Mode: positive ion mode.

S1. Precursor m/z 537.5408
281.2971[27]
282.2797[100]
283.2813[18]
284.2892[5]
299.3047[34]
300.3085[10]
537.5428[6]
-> Tentatively N-[2-(hexadecanoylamino)ethyl]hexadecanamide, CCCCCCCCCCCCCCCC(=O)NCCNC(=O)CCCCCCCCCCCCCCC or a related isomer (C34H68N2O2, [M+H]+). Likely class: Fatty Acyls. Estimated probability 0.64. Elutes at 676 s.
Candidates for C34H68N2O2 [M+H]+, with the chance of each: N-[2-(hexadecanoylamino)ethyl]hexadecanamide, CCCCCCCCCCCCCCCC(=O)NCCNC(=O)CCCCCCCCCCCCCCC (64%); none of these (36%)

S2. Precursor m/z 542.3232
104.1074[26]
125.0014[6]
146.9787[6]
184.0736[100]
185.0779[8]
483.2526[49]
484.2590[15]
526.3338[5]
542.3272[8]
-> Best ion formula, uncertain: C26H50NNaO7P+. Likely class: Glycerophospholipids. Estimated probability 0.87. Elutes at 369 s.

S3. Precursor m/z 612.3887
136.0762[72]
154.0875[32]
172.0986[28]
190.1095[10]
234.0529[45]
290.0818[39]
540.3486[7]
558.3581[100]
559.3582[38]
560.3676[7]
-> Mass differences fit 3 H2O to 558.3581. Fragments with one fitting formula: 154.0875 C8H12NO2+. Elutes at 426 s.

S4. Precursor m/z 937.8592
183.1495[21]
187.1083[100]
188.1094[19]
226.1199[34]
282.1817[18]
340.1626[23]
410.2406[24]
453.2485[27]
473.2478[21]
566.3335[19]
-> No annotation. Elutes at 296 s.

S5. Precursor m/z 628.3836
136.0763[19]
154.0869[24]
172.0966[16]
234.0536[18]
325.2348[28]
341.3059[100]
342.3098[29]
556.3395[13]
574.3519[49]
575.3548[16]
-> Mass differences fit 3 H2O to 574.3519. Fragments with one fitting formula: 154.0869 C8H12NO2+, 136.0763 C8H10NO+. Often a marker: 136.0763 (tyrosine immonium); isomers are possible. Elutes at 416 s.

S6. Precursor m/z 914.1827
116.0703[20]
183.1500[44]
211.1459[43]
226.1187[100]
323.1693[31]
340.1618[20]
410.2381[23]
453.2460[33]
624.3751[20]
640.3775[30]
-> Fragments with one fitting formula: 116.0703 C5H10NO2+. Elutes at 297 s.

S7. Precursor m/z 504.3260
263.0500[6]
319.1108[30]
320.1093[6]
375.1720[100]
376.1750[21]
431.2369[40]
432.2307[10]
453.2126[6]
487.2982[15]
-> Mass differences fit NH3 to 487.2982. Tentatively CC(C)(C)c1cc2c(c(C(C)(C)C)c1)OP(=O)(O)Oc1c(cc(C(C)(C)C)cc1C(C)(C)C)C2 (C29H43O4P, [M+NH4]+). Estimated probability 0.62. Elutes at 451 s.
Candidates for C29H43O4P [M+NH4]+, with the chance of each: CC(C)(C)c1cc2c(c(C(C)(C)C)c1)OP(=O)(O)Oc1c(cc(C(C)(C)C)cc1C(C)(C)C)C2 (62%); none of these (38%)

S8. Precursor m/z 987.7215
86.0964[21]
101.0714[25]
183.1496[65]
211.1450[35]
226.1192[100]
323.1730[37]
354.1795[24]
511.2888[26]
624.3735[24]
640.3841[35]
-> Fragments with one fitting formula: 101.0714 C4H9N2O+, 86.0964 C5H12N+. Often a marker: 86.0964 (leucine or isoleucine immonium); isomers are possible. Elutes at 302 s.

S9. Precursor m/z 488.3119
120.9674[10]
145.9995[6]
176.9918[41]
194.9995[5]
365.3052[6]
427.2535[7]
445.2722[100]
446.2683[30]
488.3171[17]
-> Probably LPE O-18:1, C23H48NO6P, as [M+Na]+. Estimated probability 0.72. Elutes at 426 s.

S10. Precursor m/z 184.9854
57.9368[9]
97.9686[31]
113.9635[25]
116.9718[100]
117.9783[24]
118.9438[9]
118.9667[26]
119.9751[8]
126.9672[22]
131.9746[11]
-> Likely inorganic or metal-containing ion. Estimated probability 0.80. Elutes at 724 s.

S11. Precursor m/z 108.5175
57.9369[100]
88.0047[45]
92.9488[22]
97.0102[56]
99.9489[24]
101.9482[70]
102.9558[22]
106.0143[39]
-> Likely inorganic or metal-containing ion. A better scan would help confirm this. Estimated probability 0.69. Elutes at 723 s.

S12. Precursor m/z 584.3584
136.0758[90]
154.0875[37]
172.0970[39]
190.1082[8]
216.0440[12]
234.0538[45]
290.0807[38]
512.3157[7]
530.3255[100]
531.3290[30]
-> Mass differences fit 3 H2O to 530.3255. Fragments with one fitting formula: 154.0875 C8H12NO2+. Elutes at 390 s.

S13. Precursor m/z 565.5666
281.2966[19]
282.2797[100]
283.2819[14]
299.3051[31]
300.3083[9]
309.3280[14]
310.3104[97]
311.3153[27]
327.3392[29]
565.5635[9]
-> [M+H]+ of C36H72N2O2; probably N-[2-(hexadecanoylamino)ethyl]octadecanamide, CCCCCCCCCCCCCCCCCC(=O)NCCNC(=O)CCCCCCCCCCCCCCC or a near isomer. Likely class: Fatty Acyls. Estimated probability 0.73. Elutes at 576 s.
Candidates for C36H72N2O2 [M+H]+, with the chance of each: N-[2-(hexadecanoylamino)ethyl]octadecanamide, CCCCCCCCCCCCCCCCCC(=O)NCCNC(=O)CCCCCCCCCCCCCCC (73%); none of these (27%)

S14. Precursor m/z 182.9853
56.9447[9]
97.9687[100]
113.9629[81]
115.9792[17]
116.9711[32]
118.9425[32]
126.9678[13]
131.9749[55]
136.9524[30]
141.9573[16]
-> Likely inorganic or metal-containing ion. Estimated probability 0.80. Elutes at 729 s.

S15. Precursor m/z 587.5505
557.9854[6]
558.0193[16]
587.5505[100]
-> Ion formula C36H72N2NaO2+; adduct and structure open. This ion alone may not settle the call. Elutes at 580 s.

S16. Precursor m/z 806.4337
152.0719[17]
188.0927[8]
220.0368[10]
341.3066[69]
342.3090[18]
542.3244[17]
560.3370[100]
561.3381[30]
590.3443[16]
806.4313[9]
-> Fragments with one fitting formula: 152.0719 C8H10NO2+. Elutes at 391 s.

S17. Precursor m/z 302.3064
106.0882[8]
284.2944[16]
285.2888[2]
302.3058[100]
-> Mass differences fit H2O to 284.2944. Ion formula C18H40NO2+; adduct and structure open. A better scan would help confirm this. Estimated probability 0.98. Elutes at 343 s.

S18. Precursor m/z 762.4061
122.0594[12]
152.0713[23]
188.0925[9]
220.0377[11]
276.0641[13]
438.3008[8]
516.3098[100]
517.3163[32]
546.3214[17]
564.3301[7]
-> Fragments with one fitting formula: 152.0713 C8H10NO2+. Elutes at 365 s.

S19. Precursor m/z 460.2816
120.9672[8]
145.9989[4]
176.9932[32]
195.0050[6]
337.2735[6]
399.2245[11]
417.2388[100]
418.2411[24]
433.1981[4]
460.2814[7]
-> A weak lead: LPE O-16:1, C21H44NO6P, [M+Na]+. Estimated probability 0.54. Elutes at 388 s.

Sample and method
Organism or sample type: Homo sapiens
Instrument: maXis
Study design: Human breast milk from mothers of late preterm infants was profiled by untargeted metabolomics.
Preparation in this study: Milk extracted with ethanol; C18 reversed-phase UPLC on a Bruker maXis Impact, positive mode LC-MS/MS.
Clinical group: healthy
Material: breast milk
Extract: ethanol
Method: C18 RP-UPLC, positive mode, Bruker maXis Impact
Tags: SEED, untargeted metabolomics, human breast milk
